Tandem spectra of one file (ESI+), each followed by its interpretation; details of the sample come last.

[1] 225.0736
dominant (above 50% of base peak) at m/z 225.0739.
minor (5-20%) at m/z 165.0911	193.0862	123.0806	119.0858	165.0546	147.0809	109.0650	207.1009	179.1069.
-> Tentative composition C9H14NaO5+. The call may need more than this one scan. tR 270 s.
Fragment ions: 225.0739 = C9H14NaO5+ (precursor); 165.0546 = C9H9O3+ (loss of H5NaO2); 123.0806 = C8H11O+ (loss of CH3NaO4); 109.0650 = C7H9O+ (loss of C2H5NaO4)

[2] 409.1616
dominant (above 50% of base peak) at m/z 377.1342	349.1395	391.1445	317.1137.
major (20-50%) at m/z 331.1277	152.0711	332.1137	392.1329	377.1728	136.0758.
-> Precursor loses C2H4O2 to 349.1395. Small ions: 152.0711 C8H10NO2+, 136.0758 C8H10NO+. Often a marker: 136.0758 (tyrosine immonium); isomers are possible. tR 253 s.

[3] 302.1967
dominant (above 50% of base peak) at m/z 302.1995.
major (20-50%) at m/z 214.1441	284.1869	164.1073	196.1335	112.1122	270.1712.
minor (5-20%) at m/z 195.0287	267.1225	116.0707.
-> Precursor loses H2O to 284.1869, CH4O to 270.1712. Tentative formulas, best first: C15H28NO5+ 0.91. If right, neutral C15H27NO5, [M+H]+. Under C15H28NO5+: peaks explained: 284.1869 C15H26NO4+, 270.1712 C14H24NO4+, 214.1441 C11H20NO3+, 196.1335 C11H18NO2+, 164.1073 C10H14NO+, 116.0707 C5H10NO2+, 112.1122 C7H14N+. tR 256 s.

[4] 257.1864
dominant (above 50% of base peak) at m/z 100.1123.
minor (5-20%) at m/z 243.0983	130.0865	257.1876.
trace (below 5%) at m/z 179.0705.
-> Ion C13H25N2O3+, likely [M+H]+ of C13H24N2O3; structure open. tR 222 s.
Fragment ions: 257.1876 = C13H25N2O3+ (precursor); 130.0865 = C6H12NO2+ (loss of C7H13NO); 100.1123 = C6H14N+ (loss of C7H11NO3)
Chance of each structure for C13H24N2O3 [M+H]+: CCC(C)C(NC)C(=O)N1CCCC1C(=O)OC (in silico): 12%; not listed: 88%

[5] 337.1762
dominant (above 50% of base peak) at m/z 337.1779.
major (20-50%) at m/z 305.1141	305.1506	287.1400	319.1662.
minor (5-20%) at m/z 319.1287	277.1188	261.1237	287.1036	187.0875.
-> Tentative composition C17H25N2O5+. Another ion of the same compound would help confirm this. tR 209 s.
Fragment ions: 337.1779 = C17H25N2O5+ (precursor); 319.1662 = C17H23N2O4+ (loss of H2O); 305.1506 = C16H21N2O4+ (loss of CH4O); 287.1400 = C16H19N2O3+ (loss of CH6O2); 277.1188 = C14H17N2O4+ (loss of C3H8O); 261.1237 = C14H17N2O3+ (loss of C3H8O2); 187.0875 = C11H11N2O+ (loss of C6H14O4)

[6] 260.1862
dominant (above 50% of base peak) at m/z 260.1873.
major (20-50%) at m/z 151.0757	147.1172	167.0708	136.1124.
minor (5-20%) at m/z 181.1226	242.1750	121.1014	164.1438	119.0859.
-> Tentative composition C13H26NO4+. A better scan would help confirm this. tR 280 s.
Fragment ions: 260.1873 = C13H26NO4+ (precursor); 242.1750 = C13H24NO3+ (loss of H2O); 181.1226 = C11H17O2+ (loss of C2H9NO2); 164.1438 = C11H18N+ (loss of C2H8O4); 147.1172 = C11H15+ (loss of C2H11NO4); 121.1014 = C9H13+ (loss of C4H13NO4); 119.0859 = C9H11+ (loss of C4H15NO4)

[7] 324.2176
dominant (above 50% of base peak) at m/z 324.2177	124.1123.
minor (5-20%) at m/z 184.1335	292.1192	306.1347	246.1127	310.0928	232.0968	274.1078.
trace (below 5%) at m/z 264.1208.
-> Ion C18H30NO4+, likely [M+H]+ of C18H29NO4; structure open. tR 240 s.
Fragment ions: 324.2177 = C18H30NO4+ (precursor); 184.1335 = C10H18NO2+ (loss of C8H12O2); 124.1123 = C8H14N+

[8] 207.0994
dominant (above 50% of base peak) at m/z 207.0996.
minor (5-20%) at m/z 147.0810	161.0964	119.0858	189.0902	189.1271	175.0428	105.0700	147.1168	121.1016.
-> Tentative composition C10H16NaO3+. The call may need more than this one scan. tR 283 s.
Fragment ions: 207.0996 = C10H16NaO3+ (precursor); 147.0810 = C10H11O+ (loss of H5NaO2); 121.1016 = C9H13+ (loss of CH3NaO3); 119.0858 = C9H11+ (loss of CH5NaO3); 105.0700 = C8H9+ (loss of C2H7NaO3)

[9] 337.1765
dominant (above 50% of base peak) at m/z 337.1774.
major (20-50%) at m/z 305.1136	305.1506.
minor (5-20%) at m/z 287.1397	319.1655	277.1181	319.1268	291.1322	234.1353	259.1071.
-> Tentative composition C20H26NaO3+. Another ion of the same compound would help confirm this. tR 252 s.

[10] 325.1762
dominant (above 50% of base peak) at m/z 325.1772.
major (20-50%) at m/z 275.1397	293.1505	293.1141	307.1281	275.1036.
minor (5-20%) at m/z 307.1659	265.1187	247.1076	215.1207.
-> Tentative composition C16H25N2O5+. tR 232 s.
Fragment ions: 325.1772 = C16H25N2O5+ (precursor); 307.1659 = C16H23N2O4+ (loss of H2O); 293.1505 = C15H21N2O4+ (loss of CH4O); 275.1397 = C15H19N2O3+ (loss of CH6O2); 265.1187 = C13H17N2O4+ (loss of C3H8O); 247.1076 = C13H15N2O3+ (loss of C3H10O2)

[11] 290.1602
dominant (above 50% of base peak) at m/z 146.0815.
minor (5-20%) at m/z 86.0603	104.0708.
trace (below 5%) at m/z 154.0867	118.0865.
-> Tentative composition C13H24NO6+. A better scan would help confirm this. tR 207 s.
Fragment ions: 146.0815 = C6H12NO3+ (loss of C7H12O3); 104.0708 = C4H10NO2+ (loss of C9H14O4); 86.0603 = C4H8NO+

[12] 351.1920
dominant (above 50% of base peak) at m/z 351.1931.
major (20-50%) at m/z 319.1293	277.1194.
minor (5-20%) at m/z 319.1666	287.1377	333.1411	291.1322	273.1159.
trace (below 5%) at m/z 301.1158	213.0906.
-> Reads as metal adduct ion. tR 281 s.

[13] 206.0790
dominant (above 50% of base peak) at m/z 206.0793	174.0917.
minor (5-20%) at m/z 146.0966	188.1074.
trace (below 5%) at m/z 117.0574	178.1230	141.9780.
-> The ion is C9H13NNaO3+. Another ion of the same compound would help confirm this. tR 226 s.

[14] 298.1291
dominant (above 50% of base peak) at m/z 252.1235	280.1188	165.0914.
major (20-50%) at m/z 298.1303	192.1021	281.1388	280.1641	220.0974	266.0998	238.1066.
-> Ion C14H20NO6+, likely [M+H]+ of C14H19NO6; structure open. tR 238 s.
Fragment ions: 298.1303 = C14H20NO6+ (precursor); 280.1188 = C14H18NO5+ (loss of H2O); 252.1235 = C13H18NO4+ (loss of CH2O2); 220.0974 = C12H14NO3+ (loss of C2H6O3); 192.1021 = C11H14NO2+ (loss of C3H6O4); 165.0914 = C10H13O2+ (loss of C4H7NO4)

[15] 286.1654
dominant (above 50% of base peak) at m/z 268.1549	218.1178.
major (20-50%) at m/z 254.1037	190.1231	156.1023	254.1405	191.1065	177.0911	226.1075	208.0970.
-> Precursor loses H2O to 268.1549. Small ions: 156.1023 C8H14NO2+. tR 243 s.

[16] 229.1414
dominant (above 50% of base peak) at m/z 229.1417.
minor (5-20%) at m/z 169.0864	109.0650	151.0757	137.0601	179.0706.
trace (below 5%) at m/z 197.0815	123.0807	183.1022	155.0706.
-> The ion is C10H22NaO4+. Another ion of the same compound would help confirm this. tR 275 s.

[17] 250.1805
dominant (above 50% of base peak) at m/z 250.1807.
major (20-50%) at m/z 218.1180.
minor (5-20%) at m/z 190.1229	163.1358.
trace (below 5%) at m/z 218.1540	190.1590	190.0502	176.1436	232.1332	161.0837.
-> Tentative composition C15H24NO2+. tR 269 s.

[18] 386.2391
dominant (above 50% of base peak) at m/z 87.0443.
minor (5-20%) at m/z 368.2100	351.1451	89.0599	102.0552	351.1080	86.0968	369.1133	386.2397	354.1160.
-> Small ions: 102.0552 C4H8NO2+, 89.0599 C4H9O2+, 87.0443 C4H7O2+, 86.0968 C5H12N+. Tentative formulas, best first: C16H36NO9+ 0.09. tR 263 s.

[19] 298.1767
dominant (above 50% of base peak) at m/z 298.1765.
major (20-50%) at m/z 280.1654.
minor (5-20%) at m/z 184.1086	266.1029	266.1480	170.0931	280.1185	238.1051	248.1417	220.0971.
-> Tentative composition C14H24N3O4+. tR 245 s.
Fragment ions: 298.1765 = C14H24N3O4+ (precursor); 280.1654 = C14H22N3O3+ (loss of H2O); 220.0971 = C12H14NO3+ (loss of C2H10N2O); 184.1086 = C8H14N3O2+ (loss of C6H10O2); 170.0931 = C7H12N3O2+ (loss of C7H12O2)

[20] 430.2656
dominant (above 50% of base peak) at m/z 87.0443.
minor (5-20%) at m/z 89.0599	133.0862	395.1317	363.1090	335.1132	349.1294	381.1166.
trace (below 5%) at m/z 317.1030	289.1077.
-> Ion C18H40NO10+, likely [M+NH4]+ of C18H36O10; structure open. A better scan would help confirm this. tR 277 s.
Fragment ions: 133.0862 = C6H13O3+; 89.0599 = C4H9O2+; 87.0443 = C4H7O2+
Chance of each structure for C18H36O10 [M+NH4]+: CC(=O)OCCOCCOCCOCCOCCOCCOCCOCCO (in silico): 13%; OCCOCCOCCOC=COCCOCCOCCOCCOCCO: 3%; not listed: 84%

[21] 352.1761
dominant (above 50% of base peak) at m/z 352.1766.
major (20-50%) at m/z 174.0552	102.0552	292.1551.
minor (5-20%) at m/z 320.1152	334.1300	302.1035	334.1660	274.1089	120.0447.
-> Precursor loses H2O to 334.1660, C2H4O2 to 292.1551. Tentative formulas, best first: C18H26NO6+ 0.76. If right, neutral C18H25NO6, [M+H]+. Under C18H26NO6+: main product ions: 334.1660 C18H24NO5+, 292.1551 C16H22NO4+, 174.0552 C10H8NO2+, 120.0447 C7H6NO+, 102.0552 C4H8NO2+. tR 241 s.

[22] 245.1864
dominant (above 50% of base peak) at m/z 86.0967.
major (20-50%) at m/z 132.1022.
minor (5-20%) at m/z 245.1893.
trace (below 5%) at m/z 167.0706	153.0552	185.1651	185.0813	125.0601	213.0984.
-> Ion C12H25N2O3+, likely [M+H]+ of C12H24N2O3; structure open. Likely class: Carboxylic acids and derivatives. tR 247 s.
Fragment ions: 132.1022 = C6H14NO2+ (loss of C6H11NO); 86.0967 = C5H12N+ (loss of C7H13NO3)
Chance of each structure for C12H24N2O3 [M+H]+: Leucylleucine, CC(C)CC(N)C(=O)NC(CC(C)C)C(=O)O: 30%; H-Leu-Ile-OH, CCC(C)C(NC(=O)C(N)CC(C)C)C(=O)O: 4%; H-Ile-Leu-OH, CCC(C)C(N)C(=O)NC(CC(C)C)C(=O)O: 3%; not listed: 63%

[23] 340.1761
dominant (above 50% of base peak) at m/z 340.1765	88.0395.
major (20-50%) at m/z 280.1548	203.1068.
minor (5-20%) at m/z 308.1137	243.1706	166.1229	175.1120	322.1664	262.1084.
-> Ion C17H26NO6+, likely [M+H]+ of C17H25NO6; structure open. tR 256 s.
Fragment ions: 340.1765 = C17H26NO6+ (precursor); 280.1548 = C15H22NO4+ (loss of C2H4O2); 262.1084 = C14H16NO4+ (loss of C3H10O2); 203.1068 = C13H15O2+ (loss of C4H11NO4); 175.1120 = C12H15O+ (loss of C5H11NO5); 166.1229 = C10H16NO+ (loss of C7H10O5); 88.0395 = C3H6NO2+

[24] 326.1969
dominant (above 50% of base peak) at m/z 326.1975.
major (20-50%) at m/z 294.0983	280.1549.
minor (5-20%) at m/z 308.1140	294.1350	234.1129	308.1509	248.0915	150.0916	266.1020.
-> Precursor loses C2H6O to 280.1549. Small ions: 150.0916 C9H12NO+. tR 252 s.

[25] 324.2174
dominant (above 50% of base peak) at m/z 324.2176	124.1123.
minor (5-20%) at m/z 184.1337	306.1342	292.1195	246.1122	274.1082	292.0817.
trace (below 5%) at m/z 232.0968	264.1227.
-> Ion C18H30NO4+, likely [M+H]+ of C18H29NO4; structure open. tR 217 s.
Fragment ions: 324.2176 = C18H30NO4+ (precursor); 184.1337 = C10H18NO2+ (loss of C8H12O2); 124.1123 = C8H14N+

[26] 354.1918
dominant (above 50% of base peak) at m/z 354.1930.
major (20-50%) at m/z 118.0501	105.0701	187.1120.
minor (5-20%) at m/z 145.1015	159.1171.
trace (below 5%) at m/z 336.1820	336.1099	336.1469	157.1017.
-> The ion is C18H28NO6+. A better scan would help confirm this. tR 216 s.
Fragment ions: 354.1930 = C18H28NO6+ (precursor); 336.1820 = C18H26NO5+ (loss of H2O); 187.1120 = C13H15O+ (loss of C5H13NO5); 159.1171 = C12H15+ (loss of C6H13NO6); 157.1017 = C12H13+ (loss of C6H15NO6); 145.1015 = C11H13+; 105.0701 = C8H9+

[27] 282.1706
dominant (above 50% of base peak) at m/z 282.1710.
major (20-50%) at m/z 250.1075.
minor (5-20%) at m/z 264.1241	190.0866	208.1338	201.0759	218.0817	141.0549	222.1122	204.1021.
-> Tentative composition C15H24NO4+. tR 205 s.

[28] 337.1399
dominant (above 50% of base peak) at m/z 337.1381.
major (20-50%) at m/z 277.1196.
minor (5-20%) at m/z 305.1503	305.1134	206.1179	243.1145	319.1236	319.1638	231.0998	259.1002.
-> Tentative composition C16H21N2O6+. The call may need more than this one scan. tR 270 s.
Fragment ions: 337.1381 = C16H21N2O6+ (precursor); 305.1134 = C15H17N2O5+ (loss of CH4O); 206.1179 = C12H16NO2+ (loss of C4H5NO4)

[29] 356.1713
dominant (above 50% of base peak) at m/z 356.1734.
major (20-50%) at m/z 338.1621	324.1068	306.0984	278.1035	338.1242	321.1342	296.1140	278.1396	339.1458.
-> Precursor loses NH3 to 339.1458, H2O + NH3 to 321.1342. tR 232 s.

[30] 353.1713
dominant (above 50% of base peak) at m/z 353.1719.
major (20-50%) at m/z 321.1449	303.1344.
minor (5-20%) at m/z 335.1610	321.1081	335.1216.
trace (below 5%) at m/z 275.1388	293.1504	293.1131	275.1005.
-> Tentative composition C17H25N2O6+. Another ion of the same compound would help confirm this. tR 233 s.
Fragment ions: 353.1719 = C17H25N2O6+ (precursor); 335.1610 = C17H23N2O5+ (loss of H2O); 321.1449 = C16H21N2O5+ (loss of CH4O); 303.1344 = C16H19N2O4+ (loss of CH6O2); 293.1504 = C15H21N2O4+ (loss of C2H4O2); 293.1131 = C14H17N2O5+ (loss of C3H8O); 275.1388 = C15H19N2O3+ (loss of C2H6O3)

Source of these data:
Source given for the study: environmental samples
Instrument: Q Exactive
Run details: material: dissolved organic matter from seawater (PPL extract); method: C18 reverse phase, Q Exactive, positive ESI; setting: Station M; extract: solid phase extraction (PPL), methanol
Title: Lab ETNP 2017 and 2018
MassIVE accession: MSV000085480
